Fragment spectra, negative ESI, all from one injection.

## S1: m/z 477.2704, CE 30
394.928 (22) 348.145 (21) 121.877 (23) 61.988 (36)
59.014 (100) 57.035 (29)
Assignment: Best ion formula, uncertain: C23H41O10-. Another ion of the same compound would help confirm this. Confidence 0.66. The spectrum may be mixed. tR 106 s.
Assigned peaks: 57.035: C3H5O- | 59.014: C2H3O2-

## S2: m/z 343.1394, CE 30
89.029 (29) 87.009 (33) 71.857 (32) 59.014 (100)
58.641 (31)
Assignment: Best ion formula, uncertain: C16H23O8-. Confidence 0.87. The spectrum may be mixed. tR 106 s.
Assigned peaks: 59.014: C2H3O2- | 87.009: C3H3O3-

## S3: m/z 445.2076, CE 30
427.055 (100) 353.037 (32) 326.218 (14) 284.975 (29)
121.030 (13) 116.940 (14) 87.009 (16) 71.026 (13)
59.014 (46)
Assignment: Reads as metal adduct ion. Confidence 0.51. The spectrum may be mixed. tR 106 s.

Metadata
Species: Caenorhabditis elegans
Acquired on: Thermo Orbitrap ID-X Tribrid
Study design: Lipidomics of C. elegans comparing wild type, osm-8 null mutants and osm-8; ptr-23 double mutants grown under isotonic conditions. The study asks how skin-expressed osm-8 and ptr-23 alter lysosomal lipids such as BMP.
Medium: NGM plates with OP50, 51 mM NaCl
Method: negative mode lipidomics, C18
Time: day 1 adult
Genotype: osm-8(dr170) mutant
Material: whole worms (day 1 adults)
Dataset: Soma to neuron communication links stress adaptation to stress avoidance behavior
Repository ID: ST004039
